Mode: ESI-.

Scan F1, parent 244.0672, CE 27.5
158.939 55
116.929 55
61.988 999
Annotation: Candidate ion formulas, none certain: C6H14NO9-, score 0.53. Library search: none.

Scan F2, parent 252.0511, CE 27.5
252.051 357 C11H10NO6- (precursor)
208.061 74 C10H10NO4- (CO2 lost)
164.072 73 C9H10NO2- (C2O4 lost)
137.024 72 C7H5O3-
136.040 999 C7H6NO2- from *NC(=O)c1ccccc1O
118.030 144 C7H4NO-
115.004 148 C4H3O4- from *C(CC(=O)O)C(=O)O
93.035 181 C6H5O- from *c1ccccc1O
71.014 77 C3H3O2-
59.014 187 C2H3O2- acetate or sugar cross-ring ion
Annotation: Likely N-Salicyloylaspartic acid, O=C(O)CC(NC(=O)c1ccccc1O)C(=O)O (C11H11NO6, [M-H]-). Class: Carboxylic acids and derivatives. (p = 0.74).
Chance of each structure for C11H11NO6 [M-H]-: N-Salicyloylaspartic acid, O=C(O)CC(NC(=O)c1ccccc1O)C(=O)O: 74%; none of these: 26%

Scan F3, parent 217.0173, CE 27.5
217.018 645 C8H9O5S- (precursor)
174.992 118
137.061 999 C8H9O2- (SO3 lost)
119.050 72 C8H7O- (H2O4S lost)
96.960 194 HO4S-
80.965 41 HO3S-
79.957 143
59.014 373 C2H3O2-
Annotation: Likely formula C8H10O5S ([M-H]-, ion C8H9O5S-). Class: Organic sulfuric acids and derivatives. (p = 0.90).
Chance of each structure for C8H10O5S [M-H]-: Tyrosol 4-sulfate, O=S(=O)(O)Oc1ccc(CCO)cc1: 44%; none of these: 56%

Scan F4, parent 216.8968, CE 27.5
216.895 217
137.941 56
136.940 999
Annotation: Likely inorganic or metal-containing ion. (p = 0.80).

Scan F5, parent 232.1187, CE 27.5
232.119 198 C10H18NO5- (precursor)
173.045 51 C7H9O5- (C3H9N lost)
160.098 213 C7H14NO3- (C3H4O2 lost)
113.061 40 C6H9O2-
93.035 44 C6H5O-
88.040 999 C3H6NO2-
85.066 198 C5H9O-
71.014 61 C3H3O2-
59.014 245 C2H3O2-
Annotation: Likely formula C10H19NO5 ([M-H]-, ion C10H18NO5-). (p = 0.99).
Chance of each structure for C10H19NO5 [M-H]-: CC(C)(CCO)C(O)C(=O)NCCC(=O)O: 24%; CC(O)C(C)(C)C(O)C(=O)NCCC(=O)O: 5%; CCC(C)(CO)C(O)C(=O)NCCC(=O)O (in silico): 5%; none of these: 66%

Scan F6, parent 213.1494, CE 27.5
213.149 999 C12H21O3- (precursor)
195.139 208 C12H19O2- (H2O lost)
184.142 15
183.139 254 C11H19O2- (CH2O lost)
Annotation: Likely formula C12H22O3 ([M-H]-, ion C12H21O3-). (p = 1.00).

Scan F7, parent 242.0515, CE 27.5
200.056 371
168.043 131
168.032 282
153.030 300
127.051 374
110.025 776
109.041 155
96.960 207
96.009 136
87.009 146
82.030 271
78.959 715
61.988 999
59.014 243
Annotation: Losses from the precursor: C6H12O6 to 61.988. No formula scored well. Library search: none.

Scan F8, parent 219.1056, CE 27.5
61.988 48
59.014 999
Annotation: Low-mass fragments fit 59.014 C2H3O2-. Candidate ion formulas, none certain: C10H19O3S-, score 0.24. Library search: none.

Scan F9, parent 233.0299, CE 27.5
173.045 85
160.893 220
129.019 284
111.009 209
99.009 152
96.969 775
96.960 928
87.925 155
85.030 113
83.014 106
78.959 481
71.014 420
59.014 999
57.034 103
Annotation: Likely formula C8H10O8 ([M-H]-, ion C8H9O8-).

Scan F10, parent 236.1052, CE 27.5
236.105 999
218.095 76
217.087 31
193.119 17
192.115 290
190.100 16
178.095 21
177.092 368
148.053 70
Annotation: Losses from the precursor: H2O to 218.095, CO2 to 192.115. No formula scored well. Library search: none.

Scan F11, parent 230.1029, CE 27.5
230.103 584 C10H16NO5- (precursor)
212.093 70 C10H14NO4- (H2O lost)
186.113 246 C9H16NO3- (CO2 lost)
132.030 54 C4H6NO4- (C6H10O lost)
115.076 245 C6H11O2-
115.004 192 C4H3O4-
114.092 650 C6H12NO-
114.020 54 C4H4NO3-
96.993 48 C4HO3-
88.040 999 C3H6NO2-
71.014 106 C3H3O2-
Annotation: Tentatively Asp-C6:0, CCCCCC(=O)NC(CC(=O)O)C(=O)O or a related isomer (C10H17NO5, [M-H]-). Class: Carboxylic acids and derivatives. (p = 0.69).
Chance of each structure for C10H17NO5 [M-H]-: Asp-C6:0, CCCCCC(=O)NC(CC(=O)O)C(=O)O: 41%; 2-(3-methylpentanoylamino)butanedioic acid, CCC(C)CC(=O)NC(CC(=O)O)C(=O)O: 5%; 2-(4-methylpentanoylamino)butanedioic acid, CC(C)CCC(=O)NC(CC(=O)O)C(=O)O (in silico): 4%; 2-(2,3-dimethylbutanoylamino)butanedioic acid, CC(C)C(C)C(=O)NC(CC(=O)O)C(=O)O: 3%; none of these: 47%

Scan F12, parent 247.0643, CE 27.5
247.064 120 C10H15O5S- (precursor)
135.045 383 C8H7O2-
96.960 999 HO4S-
Annotation: Likely formula C10H16O5S ([M-H]-, ion C10H15O5S-). (p = 0.88).
Chance of each structure for C10H16O5S [M-H]-: CC12CCC(CC1=O)C2(C)COS(=O)(=O)O: 14%; none of these: 86%

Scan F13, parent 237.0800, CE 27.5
237.080 165 C9H17O5S- (precursor)
149.064 84 C6H13O2S- (C3H4O3 lost)
136.991 729 C3H5O4S-
135.983 111
117.973 42
101.043 125 C5H9S-
74.991 999 C2H3OS-
73.983 51
72.993 58 C2HO3-
63.962 64
Annotation: Ion formula probably C9H17O5S-. (p = 0.55).

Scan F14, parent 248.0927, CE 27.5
248.092 999 C13H14NO4- (precursor)
176.031 40
175.027 764 C9H5NO3-•
152.031 53
148.017 200
135.045 148 C8H7O2-
96.960 127
59.014 44 C2H3O2-
Annotation: Ion formula probably C13H14NO4-. (p = 0.64).

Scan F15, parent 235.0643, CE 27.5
235.064 50 C9H15O5S- (precursor)
147.048 42 C6H11O2S- (C3H4O3 lost)
120.996 999 C3H5O3S-
Annotation: Ion formula probably C9H15O5S-. (p = 0.59).

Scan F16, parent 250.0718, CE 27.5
250.072 224 C12H12NO5- (precursor)
135.045 63 C8H7O2-
132.030 999 C4H6NO4- from *NC(CC(=O)O)C(=O)O
115.004 142 C4H3O4- from *C(CC(=O)O)C(=O)O
88.040 825 C3H6NO2-
71.014 64 C3H3O2-
Annotation: Likely Phenylacetylaspartic acid, O=C(O)CC(NC(=O)Cc1ccccc1)C(=O)O (C12H13NO5, [M-H]-). (p = 0.85).
Chance of each structure for C12H13NO5 [M-H]-: Phenylacetylaspartic acid, O=C(O)CC(NC(=O)Cc1ccccc1)C(=O)O: 85%; none of these: 15%

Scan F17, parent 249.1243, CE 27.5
249.124 999 C13H17N2O3- (precursor)
207.114 59 C11H15N2O2- (C2H2O lost)
135.045 827 C8H7O2-
134.037 35
59.014 52 C2H3O2-
Annotation: Likely formula C13H18N2O3 ([M-H]-, ion C13H17N2O3-). (p = 0.79).
Chance of each structure for C13H18N2O3 [M-H]-: Caffeoyl putrescin, NCCCCNC(=O)C=Cc1ccc(O)c(O)c1: 22%; none of these: 78%

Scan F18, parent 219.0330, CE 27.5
219.033 828 C8H11O5S- (precursor)
96.960 999 HO4S-
95.952 75
80.965 46 HO3S-
Annotation: Likely formula C8H12O5S ([M-H]-, ion C8H11O5S-). (p = 0.77).

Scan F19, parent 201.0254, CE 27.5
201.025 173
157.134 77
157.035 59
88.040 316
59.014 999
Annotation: No formula scored well. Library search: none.

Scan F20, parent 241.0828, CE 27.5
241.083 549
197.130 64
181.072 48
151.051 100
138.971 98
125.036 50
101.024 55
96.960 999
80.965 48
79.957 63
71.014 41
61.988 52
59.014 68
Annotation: Ion formula probably C10H13N2O5-. This spectrum alone may not be enough to confirm it.

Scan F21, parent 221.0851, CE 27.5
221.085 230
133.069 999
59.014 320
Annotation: Candidate ion formulas, none certain: C9H17O4S-, score 0.85. Assuming C9H17O4S-: main product ions: 133.069 C6H13OS-, 59.014 C2H3O2-. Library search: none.

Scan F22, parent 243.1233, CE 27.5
243.123 999 C12H19O5- (precursor)
225.113 529 C12H17O4- (H2O lost)
207.102 292 C12H15O3- (2 H2O lost)
199.134 147 C11H19O3- (CO2 lost)
181.123 136 C11H17O2- (CH2O3 lost)
163.113 47 C11H15O- (CH4O4 lost)
125.097 38 C8H13O-
99.009 163 C4H3O3-
97.029 28 C5H5O2-
Annotation: [M-H]- of C12H20O5; best candidate, uncertain: 4-Oxododecanedioic acid, O=C(O)CCCCCCCC(=O)CCC(=O)O. (p = 0.69).
Chance of each structure for C12H20O5 [M-H]-: 4-Oxododecanedioic acid, O=C(O)CCCCCCCC(=O)CCC(=O)O: 69%; 2,3,5,5-tetramethyl-4-oxooctanedioic acid, CC(C(=O)O)C(C)C(=O)C(C)(C)CCC(=O)O: 4%; none of these: 27%

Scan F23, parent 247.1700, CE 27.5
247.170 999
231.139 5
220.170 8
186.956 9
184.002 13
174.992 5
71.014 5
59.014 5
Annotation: Ion formula probably C16H23O2-.

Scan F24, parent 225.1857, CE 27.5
225.186 490 C14H25O2- (precursor)
206.994 225
195.030 145
181.123 165 C11H17O2- (C3H8 lost)
143.992 129
137.024 241
136.988 346
126.905 159
108.993 134
93.035 785 C6H5O-
68.998 145 C3HO2-
65.003 872 C4HO-
61.988 647
59.014 999 C2H3O2-
Annotation: Ion formula probably C14H25O2-. (p = 0.51).

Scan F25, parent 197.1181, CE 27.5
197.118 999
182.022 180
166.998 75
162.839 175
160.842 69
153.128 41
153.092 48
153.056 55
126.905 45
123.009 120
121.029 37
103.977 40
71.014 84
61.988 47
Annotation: Ion formula probably C11H17O3-. This spectrum alone may not be enough to confirm it.

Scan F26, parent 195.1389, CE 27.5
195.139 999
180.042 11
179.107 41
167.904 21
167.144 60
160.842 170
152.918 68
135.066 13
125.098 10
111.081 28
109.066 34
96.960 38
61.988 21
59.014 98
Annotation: Ion formula probably C12H19O2-. This spectrum alone may not be enough to confirm it.

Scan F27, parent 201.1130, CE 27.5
201.113 160 C10H17O4- (precursor)
125.097 999 C8H13O- (C2H4O3 lost)
123.082 74 C8H11O- (C2H6O3 lost)
97.066 116 C6H9O-
59.014 284 C2H3O2-
Annotation: [M-H]- of C10H18O4; best candidate, uncertain: COC(=O)CCCCCCCC(=O)O. (p = 0.68).
Chance of each structure for C10H18O4 [M-H]-: COC(=O)CCCCCCCC(=O)O: 68%; none of these: 32%

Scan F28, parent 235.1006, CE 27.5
235.100 108 C10H19O4S- (precursor)
217.123 323
191.111 281 C9H19O2S- (CO2 lost)
191.071 153
163.113 487
137.097 156 C9H13O- (CH6O3S lost)
106.981 119 C2H3O3S-
96.960 102 HO4S-
80.965 292 HO3S-
79.957 999
76.970 669 CHO2S-
63.962 771
60.975 189 CHOS-
59.014 364 C2H3O2-
Annotation: Ion formula probably C10H19O4S-. (p = 0.55).

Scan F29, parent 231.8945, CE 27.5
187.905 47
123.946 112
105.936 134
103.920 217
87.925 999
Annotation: Likely inorganic or metal-containing ion. (p = 0.80).

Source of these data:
Species named by the depositors: Bassia scoparia
Instrument: Q Exactive
Project: Reference metabolome of Bassia scoparia, several tissues, redundant spectra removed
